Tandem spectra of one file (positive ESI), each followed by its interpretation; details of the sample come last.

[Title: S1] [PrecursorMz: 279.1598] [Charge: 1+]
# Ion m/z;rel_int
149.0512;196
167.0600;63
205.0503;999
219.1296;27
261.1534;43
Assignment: Ion formula C16H23O4+; adduct and structure open. This scan alone may not settle the call. Much of the strong signal is not assigned to this ion. Retention time: 32.0 min.

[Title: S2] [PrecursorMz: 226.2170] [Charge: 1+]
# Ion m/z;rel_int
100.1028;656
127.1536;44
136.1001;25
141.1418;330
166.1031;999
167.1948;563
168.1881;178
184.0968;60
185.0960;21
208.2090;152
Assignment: Ion formula probably C14H28NO+. This scan alone may not settle the call. Retention time: 32.2 min.

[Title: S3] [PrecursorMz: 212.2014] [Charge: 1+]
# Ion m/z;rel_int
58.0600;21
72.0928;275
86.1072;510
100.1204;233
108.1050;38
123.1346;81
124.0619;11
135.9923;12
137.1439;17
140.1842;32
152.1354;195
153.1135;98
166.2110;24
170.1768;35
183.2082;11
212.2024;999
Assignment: Ion formula probably C13H26NO+. Retention time: 32.2 min.

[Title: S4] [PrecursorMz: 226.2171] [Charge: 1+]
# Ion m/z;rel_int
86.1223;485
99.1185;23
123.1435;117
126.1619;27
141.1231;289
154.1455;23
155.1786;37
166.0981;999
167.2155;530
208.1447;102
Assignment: Ion formula probably C14H28NO+. This scan alone may not settle the call. Retention time: 32.6 min.

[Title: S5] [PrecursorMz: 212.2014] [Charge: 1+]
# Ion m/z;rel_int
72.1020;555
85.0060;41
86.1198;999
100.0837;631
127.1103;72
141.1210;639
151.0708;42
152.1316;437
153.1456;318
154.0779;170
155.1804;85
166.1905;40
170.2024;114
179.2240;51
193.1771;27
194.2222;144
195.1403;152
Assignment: Ion formula probably C13H26NO+. This scan alone may not settle the call. Retention time: 32.6 min.

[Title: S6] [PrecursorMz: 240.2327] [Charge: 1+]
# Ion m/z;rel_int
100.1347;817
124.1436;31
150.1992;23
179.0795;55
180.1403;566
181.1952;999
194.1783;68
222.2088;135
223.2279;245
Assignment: Ion formula probably C15H30NO+. This scan alone may not settle the call. Retention time: 32.7 min.

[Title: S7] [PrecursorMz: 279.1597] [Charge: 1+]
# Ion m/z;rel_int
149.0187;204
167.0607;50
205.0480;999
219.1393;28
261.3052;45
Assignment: Ion formula C16H23O4+; adduct and structure open. This scan alone may not settle the call. Much of the strong signal is not assigned to this ion. Retention time: 32.7 min.

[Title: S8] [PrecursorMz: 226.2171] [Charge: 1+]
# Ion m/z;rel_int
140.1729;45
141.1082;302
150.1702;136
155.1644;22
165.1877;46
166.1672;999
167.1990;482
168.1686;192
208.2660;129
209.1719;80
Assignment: Ion formula probably C14H28NO+. This scan alone may not settle the call. Retention time: 32.8 min.

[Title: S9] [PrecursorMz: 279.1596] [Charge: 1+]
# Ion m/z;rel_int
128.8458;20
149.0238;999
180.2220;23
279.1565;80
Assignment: Likely formula C16H22O4 ([M+H]+, ion C16H23O4+). (p = 0.86). Retention time: 32.9 min.
Candidates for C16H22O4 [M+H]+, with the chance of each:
  Dibutyl phthalate, CCCCOC(=O)c1ccccc1C(=O)OCCCC, p=30%
  Diisobutyl phthalate, CC(C)COC(=O)c1ccccc1C(=O)OCC(C)C, p=6%
  Octyl hydrogen phthalate, CCCCCCCCOC(=O)c1ccccc1C(=O)O, p=5%
  none of these, p=59%
Annotated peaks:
  149.0238: C8H5O3+
  279.1565: precursor

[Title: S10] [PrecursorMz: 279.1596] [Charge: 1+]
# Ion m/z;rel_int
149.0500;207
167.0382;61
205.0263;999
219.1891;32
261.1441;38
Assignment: Ion formula C16H23O4+; adduct and structure open. This scan alone may not settle the call. Much of the strong signal is not assigned to this ion. Retention time: 32.9 min.

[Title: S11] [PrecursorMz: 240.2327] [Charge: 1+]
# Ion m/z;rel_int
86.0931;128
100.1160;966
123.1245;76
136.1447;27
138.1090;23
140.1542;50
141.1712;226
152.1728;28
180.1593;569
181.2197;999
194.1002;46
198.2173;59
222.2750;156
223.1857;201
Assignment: Ion formula probably C15H30NO+. This scan alone may not settle the call. Retention time: 33.1 min.

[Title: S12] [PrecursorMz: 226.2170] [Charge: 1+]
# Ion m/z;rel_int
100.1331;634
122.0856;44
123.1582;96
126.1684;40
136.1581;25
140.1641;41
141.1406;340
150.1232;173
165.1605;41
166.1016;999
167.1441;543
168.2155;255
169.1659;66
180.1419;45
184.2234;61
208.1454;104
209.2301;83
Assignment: Ion formula probably C14H28NO+. This scan alone may not settle the call. Retention time: 33.1 min.

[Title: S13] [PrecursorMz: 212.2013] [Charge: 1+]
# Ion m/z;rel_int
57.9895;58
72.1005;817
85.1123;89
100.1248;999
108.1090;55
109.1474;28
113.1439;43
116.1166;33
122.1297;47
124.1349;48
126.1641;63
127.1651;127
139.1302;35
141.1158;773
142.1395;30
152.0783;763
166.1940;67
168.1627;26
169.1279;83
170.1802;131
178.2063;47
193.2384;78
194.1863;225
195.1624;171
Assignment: Ion formula probably C13H26NO+. Retention time: 33.2 min.

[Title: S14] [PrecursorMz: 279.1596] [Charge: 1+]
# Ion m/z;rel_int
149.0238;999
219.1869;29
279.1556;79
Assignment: Likely formula C16H22O4 ([M+H]+, ion C16H23O4+). (p = 0.84). Retention time: 33.3 min.
Candidates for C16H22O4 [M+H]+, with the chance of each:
  Dibutyl phthalate, CCCCOC(=O)c1ccccc1C(=O)OCCCC, p=30%
  Octyl hydrogen phthalate, CCCCCCCCOC(=O)c1ccccc1C(=O)O, p=6%
  Diisobutyl phthalate, CC(C)COC(=O)c1ccccc1C(=O)OCC(C)C, p=5%
  none of these, p=59%
Annotated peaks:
  149.0238: C8H5O3+

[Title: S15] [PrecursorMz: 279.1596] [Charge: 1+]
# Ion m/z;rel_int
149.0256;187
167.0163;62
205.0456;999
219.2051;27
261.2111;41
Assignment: Ion formula C16H23O4+; adduct and structure open. This scan alone may not settle the call. Much of the strong signal is not assigned to this ion. Retention time: 33.3 min.

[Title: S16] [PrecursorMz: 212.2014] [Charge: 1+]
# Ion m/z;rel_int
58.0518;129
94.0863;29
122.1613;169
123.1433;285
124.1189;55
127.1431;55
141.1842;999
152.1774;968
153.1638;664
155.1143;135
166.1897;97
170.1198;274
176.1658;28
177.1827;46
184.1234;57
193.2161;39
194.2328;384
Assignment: Ion formula probably C13H26NO+. Retention time: 33.3 min.

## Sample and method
Mass spectrometer: LTQ Velos ETD
Method: LC-MS/MS lipidomics, positive mode
Run type: pooled QC
Dataset: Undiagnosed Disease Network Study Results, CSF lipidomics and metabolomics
